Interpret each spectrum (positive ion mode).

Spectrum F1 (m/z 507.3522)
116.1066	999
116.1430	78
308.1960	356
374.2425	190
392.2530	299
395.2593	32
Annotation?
Fragments with one fitting formula: 116.1430 C7H18N+. Tentative formulas, best first: C27H47N4O5+, score 0.14. Retention time: 10.7 min.

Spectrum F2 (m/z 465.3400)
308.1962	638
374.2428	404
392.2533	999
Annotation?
Tentative formulas, best first: C25H45N4O4+, score 0.17. Retention time: 10.8 min.

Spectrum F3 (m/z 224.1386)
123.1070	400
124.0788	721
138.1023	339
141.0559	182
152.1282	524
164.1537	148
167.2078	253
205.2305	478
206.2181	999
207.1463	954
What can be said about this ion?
The ion is C11H18N3O2+. This scan alone may not settle the call. Some main peaks are unassigned, so the spectrum may be mixed. Retention time: 10.7 min.

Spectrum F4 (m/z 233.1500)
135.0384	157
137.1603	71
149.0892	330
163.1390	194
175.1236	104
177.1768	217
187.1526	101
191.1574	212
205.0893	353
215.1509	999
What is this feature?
Ion formula probably C13H22NaO2+. Another ion of the same compound would help confirm this. Some main peaks are unassigned, so the spectrum may be mixed. Retention time: 11.2 min.

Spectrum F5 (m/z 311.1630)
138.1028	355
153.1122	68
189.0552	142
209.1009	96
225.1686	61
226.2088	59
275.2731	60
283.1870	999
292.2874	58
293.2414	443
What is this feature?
The ion is C20H23O3+. This scan alone may not settle the call. Some main peaks are unassigned, so the spectrum may be mixed. Retention time: 11.3 min.

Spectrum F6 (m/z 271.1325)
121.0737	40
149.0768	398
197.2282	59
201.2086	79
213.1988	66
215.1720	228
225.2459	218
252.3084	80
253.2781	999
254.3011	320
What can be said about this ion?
Ion formula probably C17H19O3+. This scan alone may not settle the call. Some main peaks are unassigned, so the spectrum may be mixed. Retention time: 11.6 min.

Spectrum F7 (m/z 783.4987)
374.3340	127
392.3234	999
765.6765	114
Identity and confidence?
Ion formula probably C42H67N6O8+. Another ion of the same compound would help confirm this. Estimated probability 0.53. Retention time: 10.7 min.
Assigned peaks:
- 392.3234: C18H42N5O4+

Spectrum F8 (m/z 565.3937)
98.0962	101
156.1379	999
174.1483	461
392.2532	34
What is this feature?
Fragments with one fitting formula: 98.0962 C6H12N+. Tentative formulas, best first: C30H53N4O6+, score 0.14; C28H58N2O7P+, score 0.11. Retention time: 10.7 min.

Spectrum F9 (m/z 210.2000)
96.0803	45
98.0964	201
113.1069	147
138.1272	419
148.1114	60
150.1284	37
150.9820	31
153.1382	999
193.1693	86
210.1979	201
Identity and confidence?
Unknown. Retention time: 11.5 min.

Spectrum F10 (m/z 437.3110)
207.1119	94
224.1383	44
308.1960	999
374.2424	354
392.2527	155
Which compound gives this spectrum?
Precursor loses C2H7N to 392.2527. Tentative formulas, best first: C23H41N4O4+, score 0.42. Retention time: 10.6 min.

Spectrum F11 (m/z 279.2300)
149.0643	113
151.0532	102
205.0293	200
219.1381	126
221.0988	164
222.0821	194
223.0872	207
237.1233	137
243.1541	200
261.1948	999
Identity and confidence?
The ion is C18H31O2+. This scan alone may not settle the call. Some main peaks are unassigned, so the spectrum may be mixed. Retention time: 11.3 min.

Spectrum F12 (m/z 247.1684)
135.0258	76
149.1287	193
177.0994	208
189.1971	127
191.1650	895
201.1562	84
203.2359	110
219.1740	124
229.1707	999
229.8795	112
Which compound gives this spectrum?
The ion is C16H23O2+. This scan alone may not settle the call. Some main peaks are unassigned, so the spectrum may be mixed. Retention time: 11.1 min.

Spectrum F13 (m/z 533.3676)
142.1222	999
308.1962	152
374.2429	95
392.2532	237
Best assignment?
Likely formula C29H48N4O5 ([M+H]+, ion C29H49N4O5+). Estimated probability 0.83. Retention time: 11.3 min.
Assigned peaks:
- 142.1222: C8H16NO+
- 308.1962: C16H26N3O3+
- 374.2429: C21H32N3O3+ loss of C8H17NO2
- 392.2532: C21H34N3O4+ loss of C8H15NO
Chance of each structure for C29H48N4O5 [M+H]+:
- CNCC1OCCCCC(C)Oc2ccc(NC(=O)NC3CCCCC3)cc2C(=O)N(C(C)CO)CC1C: 0.10
- CC(C)NC(=O)Nc1ccc2c(c1)C(=O)N(C(C)CO)CC(C)C(CNCC1CC1)OCCCCC(C)O2 (in silico): 0.03
- not listed: 0.87

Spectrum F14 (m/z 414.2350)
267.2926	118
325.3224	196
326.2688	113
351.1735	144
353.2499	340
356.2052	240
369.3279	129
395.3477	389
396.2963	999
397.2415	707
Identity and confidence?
The ion is C21H33N3NaO4+. Another ion of the same compound would help confirm this. Retention time: 10.6 min.

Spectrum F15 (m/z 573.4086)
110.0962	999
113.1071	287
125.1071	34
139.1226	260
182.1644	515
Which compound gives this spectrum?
Fragments with one fitting formula: 139.1226 C8H15N2+, 113.1071 C6H13N2+, 110.0962 C7H12N+. Retention time: 11.3 min.

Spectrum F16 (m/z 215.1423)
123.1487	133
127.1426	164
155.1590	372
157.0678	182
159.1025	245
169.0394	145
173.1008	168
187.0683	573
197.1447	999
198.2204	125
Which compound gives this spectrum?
The ion is C15H19O+. This scan alone may not settle the call. Some main peaks are unassigned, so the spectrum may be mixed. Retention time: 10.4 min.

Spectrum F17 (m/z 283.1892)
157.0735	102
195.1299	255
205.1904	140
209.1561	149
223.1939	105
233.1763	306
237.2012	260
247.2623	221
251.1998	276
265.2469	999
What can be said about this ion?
Ion formula probably C16H27O4+. This scan alone may not settle the call. Some main peaks are unassigned, so the spectrum may be mixed. Retention time: 11.1 min.

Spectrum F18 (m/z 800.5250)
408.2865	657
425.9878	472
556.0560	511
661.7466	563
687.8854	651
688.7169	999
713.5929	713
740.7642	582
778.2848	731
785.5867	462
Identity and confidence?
Ion formula probably C42H70N7O8+. Another ion of the same compound would help confirm this. Some main peaks are unassigned, so the spectrum may be mixed. Retention time: 10.5 min.

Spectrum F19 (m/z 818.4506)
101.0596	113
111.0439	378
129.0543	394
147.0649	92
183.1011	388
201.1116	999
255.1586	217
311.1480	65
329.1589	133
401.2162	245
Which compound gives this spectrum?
[M+NH4]+ of C40H64O16; best candidate, uncertain: O=C1CCCCC(=O)OCCCCOC(=O)CCCCC(=O)OCCCCOC(=O)CCCCC(=O)OCCCCOC(=O)CCCCC(=O)OCCCCO1. Estimated probability 0.61. Retention time: 11.4 min.
Assigned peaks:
- 101.0596: C5H9O2+
- 111.0439: C6H7O2+
- 129.0543: C6H9O3+
- 147.0649: C6H11O4+
- 183.1011: C10H15O3+
- 201.1116: C10H17O4+
- 255.1586: C14H23O4+
- 311.1480: C16H23O6+
- 329.1589: C16H25O7+
- 401.2162: C20H33O8+
Chance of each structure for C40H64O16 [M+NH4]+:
- O=C1CCCCC(=O)OCCCCOC(=O)CCCCC(=O)OCCCCOC(=O)CCCCC(=O)OCCCCOC(=O)CCCCC(=O)OCCCCO1: 0.61
- not listed: 0.39

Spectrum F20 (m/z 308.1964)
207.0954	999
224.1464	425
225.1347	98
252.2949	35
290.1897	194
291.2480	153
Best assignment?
The ion is C16H26N3O3+. This scan alone may not settle the call. Some main peaks are unassigned, so the spectrum may be mixed. Retention time: 11.5 min.

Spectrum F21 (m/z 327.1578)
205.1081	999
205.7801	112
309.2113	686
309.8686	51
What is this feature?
The ion is C20H23O4+. This scan alone may not settle the call. Some main peaks are unassigned, so the spectrum may be mixed. Retention time: 10.9 min.

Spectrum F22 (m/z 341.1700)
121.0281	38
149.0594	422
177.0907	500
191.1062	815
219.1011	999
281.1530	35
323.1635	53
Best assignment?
Tentative formulas, best first: C16H25N2O6+, score 0.25. Retention time: 11.4 min.

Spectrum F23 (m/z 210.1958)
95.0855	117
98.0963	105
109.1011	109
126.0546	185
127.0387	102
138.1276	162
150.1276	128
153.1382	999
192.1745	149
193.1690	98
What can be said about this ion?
Likely formula C12H23N3 ([M+H]+, ion C12H24N3+). Estimated probability 0.75. Retention time: 10.5 min.
Assigned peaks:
- 95.0855: C7H11+ loss of C5H13N3
- 98.0963: C6H12N+ loss of C6H12N2
- 109.1011: C8H13+ loss of C4H11N3
- 138.1276: C9H16N+ loss of C3H8N2
- 150.1276: C10H16N+ loss of C2H8N2
- 153.1382: C9H17N2+ loss of C3H7N
- 193.1690: C12H21N2+ loss of NH3

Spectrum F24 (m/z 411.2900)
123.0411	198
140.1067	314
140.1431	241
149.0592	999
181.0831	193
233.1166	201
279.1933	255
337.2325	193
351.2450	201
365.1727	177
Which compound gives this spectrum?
Fragments with one fitting formula: 140.1431 C9H18N+. Retention time: 11.0 min.

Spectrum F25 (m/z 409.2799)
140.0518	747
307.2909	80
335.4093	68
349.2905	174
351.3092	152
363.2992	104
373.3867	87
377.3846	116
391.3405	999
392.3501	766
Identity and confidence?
Ion formula probably C21H37N4O4+. Another ion of the same compound would help confirm this. Some main peaks are unassigned, so the spectrum may be mixed. Retention time: 10.5 min.

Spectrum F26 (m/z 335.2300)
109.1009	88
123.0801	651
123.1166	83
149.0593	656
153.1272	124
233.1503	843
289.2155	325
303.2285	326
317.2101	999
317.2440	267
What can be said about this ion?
Fragments with one fitting formula: 123.1166 C9H15+, 109.1009 C8H13+. Retention time: 11.5 min.

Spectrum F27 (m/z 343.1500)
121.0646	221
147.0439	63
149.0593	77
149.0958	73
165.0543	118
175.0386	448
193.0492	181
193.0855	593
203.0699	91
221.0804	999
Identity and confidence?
Likely formula C20H22O5 ([M+H]+, ion C20H23O5+). This scan alone may not settle the call. Estimated probability 0.74. Retention time: 11.1 min.
Assigned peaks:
- 121.0646: C8H9O+
- 147.0439: C9H7O2+ loss of C11H16O3
- 149.0593: C9H9O2+ loss of C11H14O3
- 149.0958: C10H13O+ loss of C10H10O4
- 165.0543: C9H9O3+ loss of C11H14O2
- 175.0386: C10H7O3+ loss of C10H16O2
- 193.0492: C10H9O4+ loss of C10H14O
- 193.0855: C11H13O3+ loss of C9H10O2
- 203.0699: C12H11O3+ loss of C8H12O2
- 221.0804: C12H13O4+ loss of C8H10O

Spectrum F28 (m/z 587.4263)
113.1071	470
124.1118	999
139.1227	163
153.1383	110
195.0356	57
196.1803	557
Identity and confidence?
Fragments with one fitting formula: 153.1383 C9H17N2+, 139.1227 C8H15N2+, 124.1118 C8H14N+, 113.1071 C6H13N2+. Retention time: 10.6 min.

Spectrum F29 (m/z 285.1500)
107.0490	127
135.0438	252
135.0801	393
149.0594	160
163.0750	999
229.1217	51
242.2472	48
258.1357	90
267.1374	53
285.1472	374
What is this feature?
Likely formula C18H20O3 ([M+H]+, ion C18H21O3+). Estimated probability 0.74. Retention time: 11.4 min.
Assigned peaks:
- 107.0490: C7H7O+ loss of C11H14O2
- 135.0438: C8H7O2+ loss of C10H14O
- 135.0801: C9H11O+ loss of C9H10O2
- 149.0594: C9H9O2+ loss of C9H12O
- 163.0750: C10H11O2+ loss of C8H10O
- 229.1217: C15H17O2+ loss of C3H4O
- 267.1374: C18H19O2+ loss of H2O
- 285.1472: C18H21O3+ (precursor)

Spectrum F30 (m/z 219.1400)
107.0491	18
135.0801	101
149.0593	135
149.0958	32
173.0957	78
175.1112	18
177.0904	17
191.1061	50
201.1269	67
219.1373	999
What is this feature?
Not annotated. Retention time: 11.0 min.

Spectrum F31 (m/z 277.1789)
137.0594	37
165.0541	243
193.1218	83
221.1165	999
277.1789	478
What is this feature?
Likely formula C17H24O3 ([M+H]+, ion C17H25O3+). Estimated probability 0.82. Retention time: 10.7 min.
Assigned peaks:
- 165.0541: C9H9O3+ loss of C8H16
- 193.1218: C12H17O2+ loss of C5H8O
- 221.1165: C13H17O3+ loss of C4H8
- 277.1789: C17H25O3+ (precursor)

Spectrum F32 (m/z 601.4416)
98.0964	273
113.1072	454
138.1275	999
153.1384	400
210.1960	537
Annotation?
Fragments with one fitting formula: 153.1384 C9H17N2+, 138.1275 C9H16N+, 113.1072 C6H13N2+, 98.0964 C6H12N+. Retention time: 10.5 min.

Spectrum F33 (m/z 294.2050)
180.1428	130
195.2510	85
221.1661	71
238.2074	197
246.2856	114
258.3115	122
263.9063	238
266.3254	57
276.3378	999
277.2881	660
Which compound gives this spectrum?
Ion formula probably C17H28NO3+. Some main peaks are unassigned, so the spectrum may be mixed. Retention time: 10.9 min.

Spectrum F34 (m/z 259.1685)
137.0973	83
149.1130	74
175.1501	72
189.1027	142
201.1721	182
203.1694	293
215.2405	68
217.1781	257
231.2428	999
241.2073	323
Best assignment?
The ion is C17H23O2+. This scan alone may not settle the call. Some main peaks are unassigned, so the spectrum may be mixed. Retention time: 11.4 min.

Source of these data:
Species: Homo sapiens
Mass spectrometer: LTQ Orbitrap Velos
Preparation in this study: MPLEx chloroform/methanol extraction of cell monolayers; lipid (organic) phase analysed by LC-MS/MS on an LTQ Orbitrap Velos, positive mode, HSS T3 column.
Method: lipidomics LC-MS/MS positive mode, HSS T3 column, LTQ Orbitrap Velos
Time: 0 h
Material: primary human airway epithelial cells
Treatment: mock infection
Title: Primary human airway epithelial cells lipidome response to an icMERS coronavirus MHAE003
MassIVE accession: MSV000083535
